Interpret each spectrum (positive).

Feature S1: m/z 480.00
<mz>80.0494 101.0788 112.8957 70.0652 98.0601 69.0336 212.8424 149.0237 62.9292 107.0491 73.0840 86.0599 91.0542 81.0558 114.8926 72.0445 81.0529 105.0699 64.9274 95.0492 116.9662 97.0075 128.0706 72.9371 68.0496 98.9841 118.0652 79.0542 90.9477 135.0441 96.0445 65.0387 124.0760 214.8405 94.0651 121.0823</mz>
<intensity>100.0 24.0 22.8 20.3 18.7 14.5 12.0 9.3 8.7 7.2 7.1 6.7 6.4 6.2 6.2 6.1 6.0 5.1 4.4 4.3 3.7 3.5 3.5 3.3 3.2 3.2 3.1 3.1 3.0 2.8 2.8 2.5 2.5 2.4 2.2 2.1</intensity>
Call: By mass alone: 107.0491 C7H7O+, 105.0699 C8H9+, 98.0601 C5H8NO+, 91.0542 C7H7+, 86.0599 C4H8NO+, 80.0494 C5H6N+, 72.0445 C3H6NO+, 70.0652 C4H8N+, 69.0336 C4H5O+. Commonly read as 70.0652 (proline immonium), though other structures fit. Eluted at 2.1 min.

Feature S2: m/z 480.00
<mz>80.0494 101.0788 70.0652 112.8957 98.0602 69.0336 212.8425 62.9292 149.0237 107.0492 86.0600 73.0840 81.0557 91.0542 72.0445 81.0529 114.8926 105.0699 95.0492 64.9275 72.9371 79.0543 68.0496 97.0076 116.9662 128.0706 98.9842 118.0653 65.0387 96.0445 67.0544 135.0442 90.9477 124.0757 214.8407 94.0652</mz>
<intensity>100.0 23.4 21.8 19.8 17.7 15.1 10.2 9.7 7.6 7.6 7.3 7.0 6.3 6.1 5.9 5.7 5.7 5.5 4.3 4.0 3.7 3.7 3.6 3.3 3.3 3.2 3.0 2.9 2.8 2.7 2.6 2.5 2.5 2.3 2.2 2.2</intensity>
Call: By mass alone: 107.0492 C7H7O+, 105.0699 C8H9+, 98.0602 C5H8NO+, 91.0542 C7H7+, 86.0600 C4H8NO+, 80.0494 C5H6N+, 72.0445 C3H6NO+, 70.0652 C4H8N+, 69.0336 C4H5O+. Commonly read as 70.0652 (proline immonium), though other structures fit. Eluted at 2.1 min.

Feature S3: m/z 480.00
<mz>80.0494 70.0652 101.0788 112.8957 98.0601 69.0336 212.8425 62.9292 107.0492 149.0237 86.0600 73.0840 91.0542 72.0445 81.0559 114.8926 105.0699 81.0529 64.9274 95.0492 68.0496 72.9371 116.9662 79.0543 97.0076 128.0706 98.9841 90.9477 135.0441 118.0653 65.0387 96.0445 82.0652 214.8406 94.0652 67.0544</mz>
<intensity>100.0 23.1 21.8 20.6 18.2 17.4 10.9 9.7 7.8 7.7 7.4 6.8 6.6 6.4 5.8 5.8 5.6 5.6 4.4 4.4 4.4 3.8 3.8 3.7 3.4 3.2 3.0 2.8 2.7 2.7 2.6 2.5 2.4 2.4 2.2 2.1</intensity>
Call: By mass alone: 107.0492 C7H7O+, 105.0699 C8H9+, 98.0601 C5H8NO+, 91.0542 C7H7+, 86.0600 C4H8NO+, 80.0494 C5H6N+, 72.0445 C3H6NO+, 70.0652 C4H8N+, 69.0336 C4H5O+. Commonly read as 70.0652 (proline immonium), though other structures fit. Eluted at 2.1 min.

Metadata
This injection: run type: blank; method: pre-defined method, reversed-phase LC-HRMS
